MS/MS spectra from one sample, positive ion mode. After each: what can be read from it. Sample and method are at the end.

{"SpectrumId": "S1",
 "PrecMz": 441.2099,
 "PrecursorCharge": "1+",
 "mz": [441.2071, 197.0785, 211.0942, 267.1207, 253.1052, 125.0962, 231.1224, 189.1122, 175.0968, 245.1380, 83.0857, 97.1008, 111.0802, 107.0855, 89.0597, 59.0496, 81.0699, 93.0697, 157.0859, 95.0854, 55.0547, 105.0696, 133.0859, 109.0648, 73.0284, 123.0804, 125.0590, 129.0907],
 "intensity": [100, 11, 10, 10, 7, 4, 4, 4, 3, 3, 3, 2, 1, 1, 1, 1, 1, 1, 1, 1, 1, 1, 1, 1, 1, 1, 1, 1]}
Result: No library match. Candidate ion formulas, none certain: C20H34NaO9+ (100% of fragment height). Fragments with one fitting formula: 125.0962 C8H13O+, 97.1008 C7H13+, 83.0857 C6H11+. It comes off at 3.7 min.

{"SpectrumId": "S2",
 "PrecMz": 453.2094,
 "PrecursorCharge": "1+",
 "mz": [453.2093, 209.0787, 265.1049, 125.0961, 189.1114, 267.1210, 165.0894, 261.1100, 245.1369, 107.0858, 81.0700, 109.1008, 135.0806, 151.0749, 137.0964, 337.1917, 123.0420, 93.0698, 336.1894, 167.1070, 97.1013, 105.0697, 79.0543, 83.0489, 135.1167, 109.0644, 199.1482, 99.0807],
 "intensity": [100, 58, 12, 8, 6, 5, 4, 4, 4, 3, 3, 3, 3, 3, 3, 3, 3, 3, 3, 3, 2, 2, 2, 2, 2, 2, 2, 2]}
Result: C21H34NaO9+; most likely C21H34O9 as [M+Na]+. No structure assigned. (p = 0.85). It comes off at 3.8 min.

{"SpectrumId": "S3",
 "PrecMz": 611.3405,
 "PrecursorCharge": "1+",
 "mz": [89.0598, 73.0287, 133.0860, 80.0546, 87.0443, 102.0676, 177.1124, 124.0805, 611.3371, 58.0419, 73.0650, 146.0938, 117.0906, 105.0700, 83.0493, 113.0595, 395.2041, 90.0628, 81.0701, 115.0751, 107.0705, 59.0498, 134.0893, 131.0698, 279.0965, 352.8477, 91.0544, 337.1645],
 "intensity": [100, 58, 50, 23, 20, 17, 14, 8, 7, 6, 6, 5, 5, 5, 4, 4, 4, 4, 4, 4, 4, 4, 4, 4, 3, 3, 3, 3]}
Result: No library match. Formula: undetermined. Fragments with one fitting formula: 133.0860 C6H13O3+, 89.0598 C4H9O2+, 73.0287 C3H5O2+. It comes off at 3.8 min.

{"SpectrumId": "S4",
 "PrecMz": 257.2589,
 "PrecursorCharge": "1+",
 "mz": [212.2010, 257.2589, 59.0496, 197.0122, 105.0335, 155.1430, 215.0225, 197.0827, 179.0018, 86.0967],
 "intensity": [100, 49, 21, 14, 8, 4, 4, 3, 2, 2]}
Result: [M+H]+ of C15H32N2O, probably N-[3-(dimethylamino)propyl]decanamide, CCCCCCCCCC(=O)NCCCN(C)C. Likely class: Fatty Acyls. (p = 0.75). It comes off at 3.8 min.
Ranked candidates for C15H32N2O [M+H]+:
N-[3-(dimethylamino)propyl]decanamide, CCCCCCCCCC(=O)NCCCN(C)C: 0.75
something else: 0.25

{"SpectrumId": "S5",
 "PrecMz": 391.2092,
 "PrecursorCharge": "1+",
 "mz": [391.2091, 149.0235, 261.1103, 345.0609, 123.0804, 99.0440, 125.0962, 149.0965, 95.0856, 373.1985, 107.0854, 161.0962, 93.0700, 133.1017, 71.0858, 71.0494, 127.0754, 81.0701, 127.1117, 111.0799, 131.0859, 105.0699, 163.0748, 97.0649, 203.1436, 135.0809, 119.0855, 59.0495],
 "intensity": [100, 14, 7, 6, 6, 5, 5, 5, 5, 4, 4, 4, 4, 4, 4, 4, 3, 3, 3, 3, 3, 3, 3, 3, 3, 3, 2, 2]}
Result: Best ion formula, uncertain: C20H32NaO6+. (p = 0.89). It comes off at 3.8 min.

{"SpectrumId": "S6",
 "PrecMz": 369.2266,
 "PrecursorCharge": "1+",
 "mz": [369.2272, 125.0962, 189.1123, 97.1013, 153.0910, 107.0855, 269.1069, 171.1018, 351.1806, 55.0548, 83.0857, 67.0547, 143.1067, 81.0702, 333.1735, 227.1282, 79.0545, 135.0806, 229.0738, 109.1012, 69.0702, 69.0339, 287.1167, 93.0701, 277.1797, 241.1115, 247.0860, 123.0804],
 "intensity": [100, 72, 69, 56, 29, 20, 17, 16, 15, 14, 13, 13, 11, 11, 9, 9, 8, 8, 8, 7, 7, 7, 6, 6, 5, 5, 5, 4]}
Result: Best ion formula, uncertain: C20H33O6+. This ion alone may not settle the call. (p = 0.75). It comes off at 3.8 min.

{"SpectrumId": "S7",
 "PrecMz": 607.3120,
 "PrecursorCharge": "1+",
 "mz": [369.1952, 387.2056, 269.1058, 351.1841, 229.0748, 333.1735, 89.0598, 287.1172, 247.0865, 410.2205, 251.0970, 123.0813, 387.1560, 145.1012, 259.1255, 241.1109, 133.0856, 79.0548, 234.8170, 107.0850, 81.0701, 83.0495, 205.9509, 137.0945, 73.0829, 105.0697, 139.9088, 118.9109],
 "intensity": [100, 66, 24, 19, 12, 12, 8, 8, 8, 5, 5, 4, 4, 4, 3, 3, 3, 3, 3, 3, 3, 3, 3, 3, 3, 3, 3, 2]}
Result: C33H43N4O7+; most likely C33H42N4O7 as [M+H]+. No structure assigned. This scan alone may not settle the call. (p = 0.80). It comes off at 3.8 min.

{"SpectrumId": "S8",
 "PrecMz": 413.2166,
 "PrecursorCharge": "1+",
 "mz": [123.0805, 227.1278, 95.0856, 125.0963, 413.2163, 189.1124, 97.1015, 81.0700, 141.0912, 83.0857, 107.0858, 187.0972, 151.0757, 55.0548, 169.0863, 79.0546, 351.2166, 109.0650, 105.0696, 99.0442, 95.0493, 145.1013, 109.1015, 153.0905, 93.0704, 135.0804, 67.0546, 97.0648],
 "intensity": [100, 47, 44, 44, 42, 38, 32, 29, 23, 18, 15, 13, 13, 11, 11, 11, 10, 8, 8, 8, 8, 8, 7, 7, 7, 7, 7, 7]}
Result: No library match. Candidate ion formulas, none certain: C21H33O8+ (100% of fragment height). The first would be C21H32O8 as [M+H]+. Fragments with one fitting formula: 125.0963 C8H13O+, 123.0805 C8H11O+, 95.0856 C7H11+. It comes off at 3.8 min.

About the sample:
Organism or sample type: Homo sapiens
Acquired on: Q Exactive
Preparation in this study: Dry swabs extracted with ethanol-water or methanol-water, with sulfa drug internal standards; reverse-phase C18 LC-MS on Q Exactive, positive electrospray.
Sample metadata: extract: ethanol-water (1:1); material: skin swab; method: C18 reverse phase, positive ESI, Q Exactive; time: day 1; treatment: bacteriophage therapy with antibiotics; clinical group: Staphylococcus aureus device infection
Data set: Bacteriophage
